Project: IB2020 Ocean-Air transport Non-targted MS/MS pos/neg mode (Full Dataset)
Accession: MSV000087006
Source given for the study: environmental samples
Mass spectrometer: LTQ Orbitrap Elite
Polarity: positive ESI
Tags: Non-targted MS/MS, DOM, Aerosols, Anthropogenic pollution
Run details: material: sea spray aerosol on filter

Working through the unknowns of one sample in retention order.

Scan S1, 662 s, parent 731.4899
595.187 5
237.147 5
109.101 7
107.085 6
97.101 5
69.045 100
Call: By mass alone: 109.101 C8H13+, 107.085 C8H11+, 97.101 C7H13+.

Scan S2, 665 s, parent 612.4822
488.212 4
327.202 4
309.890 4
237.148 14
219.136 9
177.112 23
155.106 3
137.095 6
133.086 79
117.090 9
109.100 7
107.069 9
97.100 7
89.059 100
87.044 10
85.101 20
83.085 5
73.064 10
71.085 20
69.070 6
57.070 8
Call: Best ion formula, uncertain: C35H66NO7+. Estimated probability 0.51.
Peak assignments: 57.070 C4H9+; 69.070 C5H9+; 71.085 C5H11+; 73.064 C4H9O+; 83.085 C6H11+; 85.101 C6H13+; 87.044 C4H7O2+; 97.100 C7H13+; 107.069 C4H11O3+; 109.100 C8H13+; 117.090 C6H13O2+; 137.095 C9H13O+; 237.148 C14H21O3+

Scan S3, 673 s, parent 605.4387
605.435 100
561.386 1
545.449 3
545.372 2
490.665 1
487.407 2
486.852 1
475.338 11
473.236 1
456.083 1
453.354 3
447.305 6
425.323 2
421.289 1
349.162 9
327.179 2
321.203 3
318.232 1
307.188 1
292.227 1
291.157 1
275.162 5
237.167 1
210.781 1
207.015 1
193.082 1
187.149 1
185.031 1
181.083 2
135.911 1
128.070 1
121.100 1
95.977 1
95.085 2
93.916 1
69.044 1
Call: By mass alone: 128.070 C6H10NO2+, 95.085 C7H11+, 69.044 C3H5N2+.

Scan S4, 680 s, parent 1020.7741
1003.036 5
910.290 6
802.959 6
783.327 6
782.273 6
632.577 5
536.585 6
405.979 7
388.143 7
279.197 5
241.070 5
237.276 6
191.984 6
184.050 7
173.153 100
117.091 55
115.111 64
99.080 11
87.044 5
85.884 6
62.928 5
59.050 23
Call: By mass alone: 173.153 C10H21O2+, 117.091 C6H13O2+, 115.111 C7H15O+, 99.080 C6H11O+, 87.044 C4H7O2+.

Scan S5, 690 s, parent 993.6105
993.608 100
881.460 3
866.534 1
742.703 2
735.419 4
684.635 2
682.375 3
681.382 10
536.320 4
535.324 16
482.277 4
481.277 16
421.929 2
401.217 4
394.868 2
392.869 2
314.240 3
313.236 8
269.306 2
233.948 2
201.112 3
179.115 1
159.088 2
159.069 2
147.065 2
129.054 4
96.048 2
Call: By mass alone: 147.065 C6H11O4+, 129.054 C6H9O3+.

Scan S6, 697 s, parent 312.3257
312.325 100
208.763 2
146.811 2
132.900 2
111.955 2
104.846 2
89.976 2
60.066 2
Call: Composition C20H42NO+; not identified further. This scan alone may not settle the call.

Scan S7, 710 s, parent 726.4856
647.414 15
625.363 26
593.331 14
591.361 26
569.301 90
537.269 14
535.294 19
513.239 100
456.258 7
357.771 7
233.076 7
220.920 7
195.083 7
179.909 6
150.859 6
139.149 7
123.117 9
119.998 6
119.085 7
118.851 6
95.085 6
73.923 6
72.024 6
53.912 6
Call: By mass alone: 123.117 C9H15+, 119.085 C9H11+, 95.085 C7H11+.

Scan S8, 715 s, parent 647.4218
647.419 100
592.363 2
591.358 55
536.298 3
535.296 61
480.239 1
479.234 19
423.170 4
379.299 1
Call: Neutral losses: C4H8 to 591.358. Formula candidates: C41H60O4P+ (77% of fragment height); C31H59N4O10+ (76% of fragment height).

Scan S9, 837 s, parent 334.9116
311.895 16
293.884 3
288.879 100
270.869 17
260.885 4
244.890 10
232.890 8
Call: Likely inorganic or metal-containing ion. Estimated probability 0.80.

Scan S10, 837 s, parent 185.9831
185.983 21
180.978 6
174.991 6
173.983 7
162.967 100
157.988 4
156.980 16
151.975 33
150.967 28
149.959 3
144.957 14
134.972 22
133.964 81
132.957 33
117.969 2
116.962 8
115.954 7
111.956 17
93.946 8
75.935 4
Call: Likely inorganic or metal-containing ion. Estimated probability 0.80.

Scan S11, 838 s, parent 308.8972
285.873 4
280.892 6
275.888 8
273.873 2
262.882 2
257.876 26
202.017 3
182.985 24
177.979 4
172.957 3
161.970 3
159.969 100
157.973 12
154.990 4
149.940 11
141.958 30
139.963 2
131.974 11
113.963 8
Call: Likely inorganic or metal-containing ion. Estimated probability 0.80.

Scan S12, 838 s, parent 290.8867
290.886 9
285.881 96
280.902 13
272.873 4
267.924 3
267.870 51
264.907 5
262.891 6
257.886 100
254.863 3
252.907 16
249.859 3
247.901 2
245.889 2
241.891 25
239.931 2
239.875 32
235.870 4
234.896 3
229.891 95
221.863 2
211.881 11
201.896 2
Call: Likely inorganic or metal-containing ion. Estimated probability 0.80.

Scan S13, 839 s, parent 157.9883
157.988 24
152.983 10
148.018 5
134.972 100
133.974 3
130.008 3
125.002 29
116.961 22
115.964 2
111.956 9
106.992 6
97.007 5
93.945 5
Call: Likely inorganic or metal-containing ion. Estimated probability 0.80.

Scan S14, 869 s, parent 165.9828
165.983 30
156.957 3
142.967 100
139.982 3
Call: Likely inorganic or metal-containing ion. Estimated probability 0.80.

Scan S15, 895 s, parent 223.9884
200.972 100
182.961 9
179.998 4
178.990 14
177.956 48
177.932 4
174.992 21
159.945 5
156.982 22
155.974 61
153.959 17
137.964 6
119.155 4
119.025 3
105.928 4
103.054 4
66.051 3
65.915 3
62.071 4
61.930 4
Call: Likely inorganic or metal-containing ion. Estimated probability 0.80.

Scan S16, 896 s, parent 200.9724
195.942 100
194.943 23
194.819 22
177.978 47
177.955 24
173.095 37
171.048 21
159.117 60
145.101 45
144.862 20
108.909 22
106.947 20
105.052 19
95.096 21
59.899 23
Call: Likely inorganic or metal-containing ion. This scan alone may not settle the call. Estimated probability 0.78.
